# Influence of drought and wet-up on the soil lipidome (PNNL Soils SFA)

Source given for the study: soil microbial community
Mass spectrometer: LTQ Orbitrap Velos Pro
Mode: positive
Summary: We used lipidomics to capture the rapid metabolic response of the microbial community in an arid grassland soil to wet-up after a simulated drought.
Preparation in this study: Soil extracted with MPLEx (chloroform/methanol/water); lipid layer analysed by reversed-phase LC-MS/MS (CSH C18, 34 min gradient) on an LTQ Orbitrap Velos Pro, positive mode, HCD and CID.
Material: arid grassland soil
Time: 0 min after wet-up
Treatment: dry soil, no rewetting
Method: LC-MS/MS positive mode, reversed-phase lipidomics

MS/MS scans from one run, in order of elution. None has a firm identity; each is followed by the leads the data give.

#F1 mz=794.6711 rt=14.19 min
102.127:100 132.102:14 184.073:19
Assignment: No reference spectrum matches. Formula: undetermined. Low-mass fragments fit 132.102 C6H14NO2+, 102.127 C6H16N+.

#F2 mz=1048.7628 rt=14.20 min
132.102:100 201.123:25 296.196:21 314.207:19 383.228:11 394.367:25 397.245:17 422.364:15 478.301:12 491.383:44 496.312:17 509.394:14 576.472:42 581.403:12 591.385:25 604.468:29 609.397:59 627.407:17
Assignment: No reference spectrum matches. Formula: undetermined. Low-mass fragments fit 132.102 C6H14NO2+.

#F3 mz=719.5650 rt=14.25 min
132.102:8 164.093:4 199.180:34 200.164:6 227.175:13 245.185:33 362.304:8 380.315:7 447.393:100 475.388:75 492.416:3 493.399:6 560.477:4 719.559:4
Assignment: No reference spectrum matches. Tentative formulas, best first: C39H80N2O7P+, score 0.13. Low-mass fragments fit 132.102 C6H14NO2+.

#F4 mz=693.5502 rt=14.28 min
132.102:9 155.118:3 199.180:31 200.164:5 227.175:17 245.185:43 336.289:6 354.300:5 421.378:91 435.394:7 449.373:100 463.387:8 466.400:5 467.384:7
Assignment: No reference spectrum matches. Tentative formulas, best first: C39H73N4O6+, score 0.10. Low-mass fragments fit 132.102 C6H14NO2+.

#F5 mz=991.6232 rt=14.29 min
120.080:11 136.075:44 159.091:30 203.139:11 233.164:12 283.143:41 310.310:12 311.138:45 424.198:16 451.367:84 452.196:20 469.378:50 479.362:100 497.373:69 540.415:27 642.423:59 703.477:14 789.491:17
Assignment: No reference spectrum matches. Formula: undetermined. Low-mass fragments fit 159.091 C10H11N2+, 136.075 C8H10NO+, 120.080 C8H10N+. Often a marker: 159.091 (tryptophan immonium), 136.075 (tyrosine immonium); isomers are possible.

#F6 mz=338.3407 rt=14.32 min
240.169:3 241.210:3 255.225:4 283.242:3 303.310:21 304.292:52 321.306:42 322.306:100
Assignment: Ion formula probably C22H44NO+. This scan alone may not settle the call. Much of the strong signal is not assigned to this ion.

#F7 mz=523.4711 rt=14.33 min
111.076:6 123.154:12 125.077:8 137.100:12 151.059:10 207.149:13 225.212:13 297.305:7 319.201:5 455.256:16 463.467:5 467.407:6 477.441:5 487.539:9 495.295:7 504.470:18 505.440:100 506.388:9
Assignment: The ion is C33H63O4+. This scan alone may not settle the call.

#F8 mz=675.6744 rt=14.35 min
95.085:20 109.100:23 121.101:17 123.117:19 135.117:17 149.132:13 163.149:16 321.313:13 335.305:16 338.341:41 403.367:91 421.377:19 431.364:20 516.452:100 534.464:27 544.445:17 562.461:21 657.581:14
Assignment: Ion formula probably C44H87N2O2+. This ion alone may not settle the call.

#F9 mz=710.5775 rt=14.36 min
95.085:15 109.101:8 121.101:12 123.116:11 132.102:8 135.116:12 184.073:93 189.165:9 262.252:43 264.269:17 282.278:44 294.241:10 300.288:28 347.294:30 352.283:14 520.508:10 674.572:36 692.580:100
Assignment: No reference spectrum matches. Formula: undetermined. Low-mass fragments fit 135.116 C10H15+, 132.102 C6H14NO2+, 123.116 C9H15+, 121.101 C9H13+, 109.101 C8H13+, 95.085 C7H11+.

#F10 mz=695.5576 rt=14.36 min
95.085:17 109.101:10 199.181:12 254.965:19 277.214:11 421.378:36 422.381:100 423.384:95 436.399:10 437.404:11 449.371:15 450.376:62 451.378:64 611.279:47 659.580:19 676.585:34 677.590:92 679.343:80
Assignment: Reads as inorganic or metal-containing ion. This scan alone may not settle the call.

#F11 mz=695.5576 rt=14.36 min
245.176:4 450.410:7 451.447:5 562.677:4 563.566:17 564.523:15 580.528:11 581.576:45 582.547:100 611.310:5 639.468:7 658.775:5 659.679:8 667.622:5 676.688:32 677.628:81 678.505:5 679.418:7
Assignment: Reads as inorganic or metal-containing ion.

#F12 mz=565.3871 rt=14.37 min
95.085:31[C7H11+] 109.101:31[C8H13+] 135.117:29[C10H15+] 277.143:55[C16H21O4+] 289.143:38[C17H21O4+] 291.159:82[C17H23O4+] 307.154:44[C17H23O5+] 345.205:44[C21H29O4+] 357.205:32[C22H29O4+] 361.200:34[C21H29O5+] 373.199:51[C22H29O5+] 383.221:45[C24H31O4+] 409.236:40[C26H33O4+] 423.252:38[C27H35O4+] 441.263:68[C27H37O5+] 497.325:82[C31H45O5+] 509.326:35[C32H45O5+] 565.384:100[precursor]
Assignment: Ion C36H53O5+, likely [M+H]+ of C36H52O5; structure open. Class: Prenol lipids.

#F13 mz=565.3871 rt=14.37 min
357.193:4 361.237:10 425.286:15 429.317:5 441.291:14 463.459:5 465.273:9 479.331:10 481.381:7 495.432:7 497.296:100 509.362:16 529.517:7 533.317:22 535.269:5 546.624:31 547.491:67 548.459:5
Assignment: The ion is C36H53O5+. This scan alone may not settle the call. Much of the strong signal is not assigned to this ion.

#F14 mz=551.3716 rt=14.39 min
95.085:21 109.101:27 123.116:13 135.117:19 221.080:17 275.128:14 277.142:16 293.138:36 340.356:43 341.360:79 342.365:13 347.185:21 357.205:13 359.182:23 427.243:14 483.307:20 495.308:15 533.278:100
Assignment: Ion formula probably C35H51O5+.

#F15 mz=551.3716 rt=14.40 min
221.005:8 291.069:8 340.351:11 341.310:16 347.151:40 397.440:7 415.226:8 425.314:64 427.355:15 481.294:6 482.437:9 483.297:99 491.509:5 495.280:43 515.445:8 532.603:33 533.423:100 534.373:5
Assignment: Ion formula probably C35H51O5+. This scan alone may not settle the call. Much of the strong signal is not assigned to this ion.

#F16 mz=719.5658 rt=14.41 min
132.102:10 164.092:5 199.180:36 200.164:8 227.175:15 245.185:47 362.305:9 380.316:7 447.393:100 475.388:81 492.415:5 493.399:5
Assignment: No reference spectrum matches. Tentative formulas, best first: C41H75N4O6+, score 0.27. Low-mass fragments fit 132.102 C6H14NO2+.

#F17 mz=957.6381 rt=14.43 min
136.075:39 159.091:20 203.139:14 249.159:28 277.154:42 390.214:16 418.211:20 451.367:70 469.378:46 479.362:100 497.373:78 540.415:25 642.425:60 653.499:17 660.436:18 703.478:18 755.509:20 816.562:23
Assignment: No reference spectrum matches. Formula: undetermined. Low-mass fragments fit 159.091 C10H11N2+, 136.075 C8H10NO+. Often a marker: 159.091 (tryptophan immonium), 136.075 (tyrosine immonium); isomers are possible.

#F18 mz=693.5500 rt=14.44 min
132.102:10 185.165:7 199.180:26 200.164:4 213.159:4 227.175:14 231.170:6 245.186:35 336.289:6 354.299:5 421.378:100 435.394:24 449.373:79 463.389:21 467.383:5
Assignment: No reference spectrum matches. Tentative formulas, best first: C37H78N2O7P+, score 0.09. Low-mass fragments fit 132.102 C6H14NO2+.

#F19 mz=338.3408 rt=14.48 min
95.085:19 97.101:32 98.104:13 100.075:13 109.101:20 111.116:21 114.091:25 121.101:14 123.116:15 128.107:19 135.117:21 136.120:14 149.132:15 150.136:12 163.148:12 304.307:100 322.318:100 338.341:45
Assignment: The ion is C22H44NO+.

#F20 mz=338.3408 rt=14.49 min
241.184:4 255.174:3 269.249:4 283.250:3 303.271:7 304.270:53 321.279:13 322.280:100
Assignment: Ion formula probably C22H44NO+. This scan alone may not settle the call. Much of the strong signal is not assigned to this ion.

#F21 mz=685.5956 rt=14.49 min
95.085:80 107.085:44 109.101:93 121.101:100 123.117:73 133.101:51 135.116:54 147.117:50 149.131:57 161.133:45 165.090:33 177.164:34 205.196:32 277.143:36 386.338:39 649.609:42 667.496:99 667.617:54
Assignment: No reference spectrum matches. Formula: undetermined. Low-mass fragments fit 147.117 C11H15+, 135.116 C10H15+, 133.101 C10H13+, 123.117 C9H15+, 121.101 C9H13+, 109.101 C8H13+, 107.085 C8H11+, 95.085 C7H11+.

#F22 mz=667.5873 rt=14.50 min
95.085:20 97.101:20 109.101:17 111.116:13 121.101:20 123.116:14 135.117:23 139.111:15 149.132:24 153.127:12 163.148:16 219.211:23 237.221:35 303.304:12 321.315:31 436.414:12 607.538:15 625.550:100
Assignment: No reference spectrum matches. Formula: undetermined. Low-mass fragments fit 163.148 C12H19+, 153.127 C10H17O+, 149.132 C11H17+, 139.111 C9H15O+, 135.117 C10H15+, 123.116 C9H15+, 121.101 C9H13+, 111.116 C8H15+, 109.101 C8H13+, 97.101 C7H13+, 95.085 C7H11+.

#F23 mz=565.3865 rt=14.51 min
95.085:12[C7H11+] 109.101:10[C8H13+] 221.080:89[C12H13O4+] 239.091:16[C12H15O5+] 277.143:14[C16H21O4+] 289.143:11[C17H21O4+] 291.159:25[C17H23O4+] 293.138:49[C16H21O5+] 307.153:22[C17H23O5+] 357.205:12[C22H29O4+] 361.199:13[C21H29O5+] 373.200:23[C22H29O5+] 423.252:10[C27H35O4+] 425.267:17[C27H37O4+] 441.263:100[C27H37O5+] 497.325:33[C31H45O5+] 509.325:18[C32H45O5+] 565.386:29[precursor]
Assignment: Ion C36H53O5+, likely [M+H]+ of C36H52O5; structure open.
Candidates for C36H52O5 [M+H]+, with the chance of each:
0.14 CCC(C)C(=O)C12C(=O)C3=C(OC(C)(C)C4OC34)C(CC=C(C)C)(CC(CC=C(C)C)C1(C)CCC=C(C)C)C2=O (in silico)
0.86 not listed

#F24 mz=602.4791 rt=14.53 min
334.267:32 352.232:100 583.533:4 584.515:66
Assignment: Ion formula probably C34H68NO5S+. This scan alone may not settle the call. Much of the strong signal is not assigned to this ion.

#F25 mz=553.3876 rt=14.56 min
95.085:37[C7H11+] 97.101:15[C7H13+] 109.101:43[C8H13+] 121.101:19[C9H13+] 123.117:20[C9H15+] 125.107:16 135.116:20[C10H15+] 225.075:100[C11H13O5+] 239.237:15[C16H31O+] 277.108:15 281.138:19[C15H21O5+] 307.154:15[C17H23O5+] 427.284:35[C27H39O4+] 441.219:35 483.347:16[C31H47O4+] 534.527:18 535.370:15 535.484:34
Assignment: Ion C35H53O5+, likely [M+H]+ of C35H52O5; structure open.
